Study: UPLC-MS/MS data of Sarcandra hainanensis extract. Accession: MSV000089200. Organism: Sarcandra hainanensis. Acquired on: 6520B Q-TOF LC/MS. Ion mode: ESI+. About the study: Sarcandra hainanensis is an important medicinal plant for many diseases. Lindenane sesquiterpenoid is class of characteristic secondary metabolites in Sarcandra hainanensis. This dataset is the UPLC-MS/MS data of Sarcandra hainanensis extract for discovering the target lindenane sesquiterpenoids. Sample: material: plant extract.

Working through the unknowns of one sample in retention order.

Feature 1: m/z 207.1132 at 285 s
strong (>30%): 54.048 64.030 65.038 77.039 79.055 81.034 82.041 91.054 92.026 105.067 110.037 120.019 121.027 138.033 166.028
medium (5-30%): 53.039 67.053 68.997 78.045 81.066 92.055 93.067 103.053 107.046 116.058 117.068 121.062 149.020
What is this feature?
Ranked ion formulas (unconfirmed): C11H15N2O2+ 0.25. By mass alone: 79.055 C6H7+, 77.039 C6H5+, 65.038 C5H5+, 53.039 C4H5+.

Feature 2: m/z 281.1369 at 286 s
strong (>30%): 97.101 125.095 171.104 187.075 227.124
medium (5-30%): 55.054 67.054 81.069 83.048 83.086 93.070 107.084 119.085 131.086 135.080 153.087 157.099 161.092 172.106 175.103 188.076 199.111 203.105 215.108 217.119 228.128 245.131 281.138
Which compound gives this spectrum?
Ion C15H21O5+, likely [M+H]+ of C15H20O5; structure open. Estimated probability 0.75.
Peak formulas, by exact mass: 281.138 precursor; 217.119 C14H17O2+ loss of CH2O2 + H2O; 203.105 C13H15O2+ loss of C2H6O3; 199.111 C14H15O+ loss of CH6O4; 187.075 C12H11O2+ loss of C3H10O3; 157.099 C12H13+; 135.080 C9H11O+; 125.095 C8H13O+; 119.085 C9H11+; 107.084 C8H11+; 97.101 C7H13+; 93.070 C7H9+; 83.086 C6H11+; 83.048 C5H7O+; 81.069 C6H9+; 67.054 C5H7+; 55.054 C4H7+

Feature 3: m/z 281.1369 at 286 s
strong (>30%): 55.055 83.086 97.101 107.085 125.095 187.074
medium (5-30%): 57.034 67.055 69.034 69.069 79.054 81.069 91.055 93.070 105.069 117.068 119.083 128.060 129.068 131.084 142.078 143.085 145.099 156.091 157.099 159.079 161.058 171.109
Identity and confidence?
Ion C15H21O5+, likely [M+H]+ of C15H20O5; structure open. Estimated probability 0.78.
Peak formulas, by exact mass: 187.074 C12H11O2+ loss of C3H10O3; 161.058 C10H9O2+; 159.079 C11H11O+; 157.099 C12H13+; 143.085 C11H11+; 125.095 C8H13O+; 119.083 C9H11+; 117.068 C9H9+; 107.085 C8H11+; 105.069 C8H9+; 97.101 C7H13+; 93.070 C7H9+; 91.055 C7H7+; 83.086 C6H11+; 81.069 C6H9+; 79.054 C6H7+; 69.069 C5H9+; 69.034 C4H5O+; 67.055 C5H7+; 57.034 C3H5O+; 55.055 C4H7+

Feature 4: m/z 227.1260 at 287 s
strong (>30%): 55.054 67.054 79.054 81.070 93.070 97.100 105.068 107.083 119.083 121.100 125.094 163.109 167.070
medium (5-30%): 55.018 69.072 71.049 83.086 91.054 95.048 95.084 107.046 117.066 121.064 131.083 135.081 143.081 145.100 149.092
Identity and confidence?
Ion C12H19O4+, likely [M+H]+ of C12H18O4; structure open. Estimated probability 0.83.
Peak formulas, by exact mass: 167.070 C9H11O3+ loss of C3H8O; 135.081 C9H11O+ loss of C3H8O3; 125.094 C8H13O+; 121.064 C8H9O+; 119.083 C9H11+; 105.068 C8H9+; 97.100 C7H13+; 95.084 C7H11+; 95.048 C6H7O+; 93.070 C7H9+; 91.054 C7H7+; 83.086 C6H11+; 81.070 C6H9+; 79.054 C6H7+; 71.049 C4H7O+; 67.054 C5H7+; 55.054 C4H7+; 55.018 C3H3O+

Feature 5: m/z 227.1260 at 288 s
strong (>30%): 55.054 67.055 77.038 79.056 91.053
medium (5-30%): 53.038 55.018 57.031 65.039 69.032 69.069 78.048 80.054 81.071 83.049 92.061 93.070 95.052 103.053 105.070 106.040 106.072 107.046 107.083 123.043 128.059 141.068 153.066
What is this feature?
Ion C12H19O4+, likely [M+H]+ of C12H18O4; structure open. Estimated probability 0.84.
Peak formulas, by exact mass: 123.043 C7H7O2+; 105.070 C8H9+; 103.053 C8H7+; 93.070 C7H9+; 91.053 C7H7+; 83.049 C5H7O+; 81.071 C6H9+; 77.038 C6H5+; 69.069 C5H9+; 69.032 C4H5O+; 67.055 C5H7+; 65.039 C5H5+; 55.054 C4H7+; 55.018 C3H3O+; 53.038 C4H5+

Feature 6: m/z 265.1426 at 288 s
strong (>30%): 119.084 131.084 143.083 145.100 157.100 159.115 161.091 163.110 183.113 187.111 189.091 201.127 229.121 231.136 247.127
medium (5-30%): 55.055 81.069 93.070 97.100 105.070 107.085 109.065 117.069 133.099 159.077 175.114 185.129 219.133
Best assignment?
[M+H]+ of C15H20O4, probably Burrodin, C=C1C(=O)OC2CC(C)C3C(O)CC(=O)C3(C)CC12. Estimated probability 0.78.
Peak formulas, by exact mass: 229.121 C15H17O2+ loss of 2 H2O; 201.127 C14H17O+ loss of CH2O2 + H2O; 189.091 C12H13O2+ loss of C3H8O2; 187.111 C13H15O+ loss of C2H6O3; 163.110 C11H15O+; 159.115 C12H15+; 157.100 C12H13+; 119.084 C9H11+; 117.069 C9H9+; 109.065 C7H9O+; 107.085 C8H11+; 105.070 C8H9+; 97.100 C7H13+; 93.070 C7H9+; 81.069 C6H9+; 55.055 C4H7+
Ranked candidates for C15H20O4 [M+H]+: Burrodin, C=C1C(=O)OC2CC(C)C3C(O)CC(=O)C3(C)CC12 0.78; C=C1C(=O)OC2CC(C)(CCCC(C)=O)C(=O)CC12 0.04; not listed 0.18

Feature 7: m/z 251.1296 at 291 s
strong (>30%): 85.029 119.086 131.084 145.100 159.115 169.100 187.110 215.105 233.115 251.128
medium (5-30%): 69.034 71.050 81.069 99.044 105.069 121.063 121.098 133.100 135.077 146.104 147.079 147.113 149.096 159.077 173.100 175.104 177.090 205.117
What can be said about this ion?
Ion formula probably C14H19O4+. Estimated probability 0.80.
Peak formulas, by exact mass: 251.128 precursor; 233.115 C14H17O3+ loss of H2O; 215.105 C14H15O2+ loss of 2 H2O; 187.110 C13H15O+ loss of CH2O2 + H2O; 177.090 C11H13O2+ loss of C3H6O2; 169.100 C13H13+ loss of CH6O4; 159.115 C12H15+ loss of C2H4O4; 149.096 C10H13O+; 147.079 C10H11O+; 121.063 C8H9O+; 119.086 C9H11+; 105.069 C8H9+; 99.044 C5H7O2+; 85.029 C4H5O2+; 81.069 C6H9+; 71.050 C4H7O+; 69.034 C4H5O+

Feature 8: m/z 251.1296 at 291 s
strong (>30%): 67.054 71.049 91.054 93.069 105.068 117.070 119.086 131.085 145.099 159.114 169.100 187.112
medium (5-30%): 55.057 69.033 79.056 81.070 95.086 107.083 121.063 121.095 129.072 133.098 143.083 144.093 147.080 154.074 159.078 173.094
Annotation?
Precursor loses CH2O2 + H2O to 187.112. By mass alone: 119.086 C9H11+, 117.070 C9H9+, 95.086 C7H11+, 81.070 C6H9+.

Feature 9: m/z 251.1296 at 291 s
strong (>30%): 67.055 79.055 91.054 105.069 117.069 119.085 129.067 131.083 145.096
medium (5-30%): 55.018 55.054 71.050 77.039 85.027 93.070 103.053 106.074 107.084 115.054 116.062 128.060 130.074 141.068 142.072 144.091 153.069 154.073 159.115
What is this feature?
By mass alone: 119.085 C9H11+, 115.054 C9H7+, 93.070 C7H9+, 91.054 C7H7+, 79.055 C6H7+, 77.039 C6H5+, 71.050 C4H7O+, 67.055 C5H7+, 55.054 C4H7+, 55.018 C3H3O+.

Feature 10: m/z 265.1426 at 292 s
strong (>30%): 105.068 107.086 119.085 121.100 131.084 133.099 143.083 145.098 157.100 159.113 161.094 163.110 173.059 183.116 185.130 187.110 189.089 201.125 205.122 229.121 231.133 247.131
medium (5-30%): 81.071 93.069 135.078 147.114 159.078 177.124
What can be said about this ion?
Ion formula C15H21O4+; adduct and structure open. Class: Prenol lipids. Estimated probability 1.00.
Peak formulas, by exact mass: 247.131 C15H19O3+ loss of H2O; 229.121 C15H17O2+ loss of 2 H2O; 205.122 C13H17O2+ loss of C2H4O2; 201.125 C14H17O+ loss of CH2O2 + H2O; 189.089 C12H13O2+ loss of C3H8O2; 187.110 C13H15O+ loss of C2H6O3; 185.130 C14H17+ loss of CH4O4; 183.116 C14H15+ loss of CH6O4; 163.110 C11H15O+; 157.100 C12H13+; 119.085 C9H11+; 107.086 C8H11+; 105.068 C8H9+; 93.069 C7H9+; 81.071 C6H9+

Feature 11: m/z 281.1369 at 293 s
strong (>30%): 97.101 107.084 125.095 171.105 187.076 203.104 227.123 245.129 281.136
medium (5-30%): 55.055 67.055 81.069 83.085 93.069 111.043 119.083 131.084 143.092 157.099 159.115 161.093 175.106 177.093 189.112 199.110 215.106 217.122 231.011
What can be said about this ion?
Ion C15H21O5+, likely [M+H]+ of C15H20O5; structure open. Estimated probability 0.74.
Peak formulas, by exact mass: 281.136 precursor; 217.122 C14H17O2+ loss of CH2O2 + H2O; 215.106 C14H15O2+ loss of CH6O3; 203.104 C13H15O2+ loss of C2H6O3; 199.110 C14H15O+ loss of CH6O4; 189.112 C9H17O4+ loss of C6H4O; 159.115 C12H15+; 157.099 C12H13+; 125.095 C8H13O+; 111.043 C6H7O2+; 107.084 C8H11+; 97.101 C7H13+; 93.069 C7H9+; 83.085 C6H11+; 81.069 C6H9+; 67.055 C5H7+; 55.055 C4H7+

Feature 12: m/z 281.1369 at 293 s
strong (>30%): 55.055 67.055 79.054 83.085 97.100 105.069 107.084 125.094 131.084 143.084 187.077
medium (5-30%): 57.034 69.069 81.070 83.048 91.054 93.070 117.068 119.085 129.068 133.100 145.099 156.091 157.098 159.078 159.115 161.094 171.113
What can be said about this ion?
Ion C15H21O5+, likely [M+H]+ of C15H20O5; structure open. Estimated probability 0.78.
Peak formulas, by exact mass: 161.094 C11H13O+; 159.115 C12H15+; 159.078 C11H11O+; 143.084 C11H11+; 125.094 C8H13O+; 119.085 C9H11+; 117.068 C9H9+; 107.084 C8H11+; 105.069 C8H9+; 97.100 C7H13+; 93.070 C7H9+; 91.054 C7H7+; 83.085 C6H11+; 83.048 C5H7O+; 81.070 C6H9+; 79.054 C6H7+; 69.069 C5H9+; 67.055 C5H7+; 57.034 C3H5O+; 55.055 C4H7+

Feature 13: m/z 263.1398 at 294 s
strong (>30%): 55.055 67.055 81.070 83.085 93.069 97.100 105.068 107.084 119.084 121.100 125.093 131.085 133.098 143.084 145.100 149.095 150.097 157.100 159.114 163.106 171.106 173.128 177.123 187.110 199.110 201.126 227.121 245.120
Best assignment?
Ion formula probably C14H19N2O3+. This spectrum alone may not be enough to confirm it. Estimated probability 0.59.
Peak formulas, by exact mass: 187.110 C13H15O+ loss of CH4N2O2; 163.106 C6H15N2O3+; 157.100 C12H13+; 149.095 C10H13O+; 143.084 C11H11+; 119.084 C9H11+; 107.084 C8H11+; 105.068 C8H9+; 97.100 C7H13+; 93.069 C7H9+; 83.085 C6H11+; 81.070 C6H9+; 67.055 C5H7+; 55.055 C4H7+
Ranked candidates for C14H18N2O3 [M+H]+: Prolylyphenylalanine, O=C(O)C(Cc1ccccc1)NC(=O)C1CCCN1 0.34; not listed 0.66

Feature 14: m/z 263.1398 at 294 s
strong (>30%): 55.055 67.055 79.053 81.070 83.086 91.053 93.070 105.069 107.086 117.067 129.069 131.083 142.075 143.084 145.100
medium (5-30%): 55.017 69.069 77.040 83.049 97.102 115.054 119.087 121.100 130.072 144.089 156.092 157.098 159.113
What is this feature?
Ranked ion formulas (unconfirmed): C19H19O+ 0.35; C14H19N2O3+ 0.09. By mass alone: 115.054 C9H7+, 107.086 C8H11+, 97.102 C7H13+, 93.070 C7H9+, 83.086 C6H11+, 81.070 C6H9+, 69.069 C5H9+, 67.055 C5H7+, 55.055 C4H7+, 55.017 C3H3O+.

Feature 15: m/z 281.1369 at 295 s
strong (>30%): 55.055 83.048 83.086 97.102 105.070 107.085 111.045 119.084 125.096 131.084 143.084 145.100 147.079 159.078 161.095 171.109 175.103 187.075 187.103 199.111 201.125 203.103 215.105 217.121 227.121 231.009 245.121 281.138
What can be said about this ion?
Ion C15H21O5+, likely [M+H]+ of C15H20O5; structure open. Estimated probability 0.82.
Peak formulas, by exact mass: 281.138 precursor; 217.121 C14H17O2+ loss of CH2O2 + H2O; 215.105 C14H15O2+ loss of CH6O3; 201.125 C14H17O+ loss of CH4O4; 199.111 C14H15O+ loss of CH6O4; 187.075 C12H11O2+ loss of C3H10O3; 161.095 C11H13O+; 159.078 C11H11O+; 147.079 C10H11O+; 143.084 C11H11+; 125.096 C8H13O+; 119.084 C9H11+; 111.045 C6H7O2+; 107.085 C8H11+; 105.070 C8H9+; 97.102 C7H13+; 83.086 C6H11+; 83.048 C5H7O+; 55.055 C4H7+
Ranked candidates for C15H20O5 [M+H]+: Artemisitene, C=C1C(=O)OC2OC3(C)CCC4C(C)CCC1C24OO3 0.26; not listed 0.74

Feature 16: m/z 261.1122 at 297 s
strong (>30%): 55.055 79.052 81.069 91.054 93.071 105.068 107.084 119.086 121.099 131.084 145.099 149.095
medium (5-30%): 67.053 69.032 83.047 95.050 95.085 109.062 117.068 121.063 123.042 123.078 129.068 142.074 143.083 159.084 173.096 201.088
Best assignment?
Ion C15H17O4+, likely [M+H]+ of C15H16O4; structure open. A better scan would help confirm this. Estimated probability 0.71.
Peak formulas, by exact mass: 173.096 C12H13O+ loss of C3H4O3; 149.095 C10H13O+; 123.042 C7H7O2+; 121.063 C8H9O+; 119.086 C9H11+; 117.068 C9H9+; 107.084 C8H11+; 105.068 C8H9+; 95.085 C7H11+; 95.050 C6H7O+; 93.071 C7H9+; 91.054 C7H7+; 83.047 C5H7O+; 81.069 C6H9+; 79.052 C6H7+; 69.032 C4H5O+; 67.053 C5H7+; 55.055 C4H7+

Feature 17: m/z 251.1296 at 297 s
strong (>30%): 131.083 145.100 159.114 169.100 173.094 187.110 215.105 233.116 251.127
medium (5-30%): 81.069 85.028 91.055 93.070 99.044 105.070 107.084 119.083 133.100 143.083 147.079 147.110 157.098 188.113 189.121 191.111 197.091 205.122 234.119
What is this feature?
Ion formula probably C14H19O4+. Estimated probability 0.80.
Peak formulas, by exact mass: 251.127 precursor; 233.116 C14H17O3+ loss of H2O; 215.105 C14H15O2+ loss of 2 H2O; 205.122 C13H17O2+ loss of CH2O2; 187.110 C13H15O+ loss of CH2O2 + H2O; 173.094 C12H13O+ loss of C2H6O3; 169.100 C13H13+ loss of CH6O4; 147.079 C10H11O+; 143.083 C11H11+; 119.083 C9H11+; 107.084 C8H11+; 105.070 C8H9+; 99.044 C5H7O2+; 93.070 C7H9+; 91.055 C7H7+; 85.028 C4H5O2+; 81.069 C6H9+

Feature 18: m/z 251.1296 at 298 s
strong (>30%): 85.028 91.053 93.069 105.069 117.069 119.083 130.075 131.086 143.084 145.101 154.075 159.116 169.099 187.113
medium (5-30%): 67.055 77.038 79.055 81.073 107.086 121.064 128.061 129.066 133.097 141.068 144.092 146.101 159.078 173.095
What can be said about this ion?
Precursor loses CH2O2 + H2O to 187.113. By mass alone: 107.086 C8H11+, 79.055 C6H7+, 67.055 C5H7+.

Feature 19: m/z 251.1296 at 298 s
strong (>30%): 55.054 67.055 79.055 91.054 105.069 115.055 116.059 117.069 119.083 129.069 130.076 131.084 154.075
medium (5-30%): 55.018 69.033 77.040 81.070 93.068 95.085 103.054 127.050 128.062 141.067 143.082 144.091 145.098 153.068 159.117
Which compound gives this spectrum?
By mass alone: 159.117 C12H15+, 115.055 C9H7+, 103.054 C8H7+, 95.085 C7H11+, 91.054 C7H7+, 81.070 C6H9+, 79.055 C6H7+, 67.055 C5H7+, 55.054 C4H7+, 55.018 C3H3O+.
